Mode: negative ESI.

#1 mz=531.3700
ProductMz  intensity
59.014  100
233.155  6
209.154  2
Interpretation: Tentative composition C32H51O6-. Confidence 0.74. Collision energy 27.5.
Peak formulas, by exact mass: m/z 59.014 C2H3O2-; m/z 233.155 C15H21O2-

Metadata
Organism listed for the study: Illicium henryi
MS platform: Q Exactive
Project: Reference metabolome of Illicium henryi, several tissues, redundant spectra removed
